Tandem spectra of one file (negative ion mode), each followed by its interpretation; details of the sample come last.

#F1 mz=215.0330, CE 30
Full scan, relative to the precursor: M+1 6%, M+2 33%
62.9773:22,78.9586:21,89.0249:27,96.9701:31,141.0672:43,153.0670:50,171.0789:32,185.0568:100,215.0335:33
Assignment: The ion is C5H12O7P-. This scan alone may not settle the call. Much of the strong signal is not assigned to this ion. Retention 0.8 min.

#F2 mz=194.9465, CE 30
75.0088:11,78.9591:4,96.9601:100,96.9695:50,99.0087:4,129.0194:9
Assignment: Likely inorganic or metal-containing ion. Confidence 0.80. The spectrum may be mixed. Retention 0.8 min.

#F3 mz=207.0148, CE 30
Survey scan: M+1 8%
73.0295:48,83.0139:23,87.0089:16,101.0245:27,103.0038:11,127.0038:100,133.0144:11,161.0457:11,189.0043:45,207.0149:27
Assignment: [M-H]- of C6H8O8; best candidate, uncertain: Hydroxycitric acid, O=C(O)CC(O)(C(=O)O)C(O)C(=O)O. Class: Carboxylic acids and derivatives. Confidence 0.52. Retention 0.8 min.
Chance of each structure for C6H8O8 [M-H]-: Hydroxycitric acid, O=C(O)CC(O)(C(=O)O)C(O)C(=O)O (0.52) | 2,3-dihydroxypropane-1,1,3-tricarboxylic acid, O=C(O)C(O)C(O)C(C(=O)O)C(=O)O (0.04) | 1,3-dihydroxypropane-1,2,3-tricarboxylic acid, O=C(O)C(O)C(C(=O)O)C(O)C(=O)O (0.04) | O=C(O)C(O)C(O)C1(O)OC1C(=O)O (0.04) | not listed (0.36)
Peaks: m/z 73.0295 C3H5O2- loss of C3H2O6 | m/z 83.0139 C4H3O2- loss of C2H4O6 | m/z 87.0089 C3H3O3- loss of C3H4O5 | m/z 101.0245 C4H5O3- loss of C2H2O5 | m/z 103.0038 C3H3O4- loss of C3H4O4 | m/z 127.0038 C5H3O4- loss of CH4O4 | m/z 133.0144 C4H5O5- loss of C2H2O3 | m/z 189.0043 C6H5O7- loss of H2O | m/z 207.0149 C6H7O8- (precursor)

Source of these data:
Sample origin: Lacticaseibacillus casei
MS platform: Thermo Orbitrap Exploris 120
Study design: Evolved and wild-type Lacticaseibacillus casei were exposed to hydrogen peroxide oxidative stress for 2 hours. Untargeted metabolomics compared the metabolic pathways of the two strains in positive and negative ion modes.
This injection: method: negative ion mode, reversed phase; dose: 1.5 mM; treatment: hydrogen peroxide oxidative stress; genotype: wild type; time: 2 hours; medium: MRS; material: bacterial cells
Project: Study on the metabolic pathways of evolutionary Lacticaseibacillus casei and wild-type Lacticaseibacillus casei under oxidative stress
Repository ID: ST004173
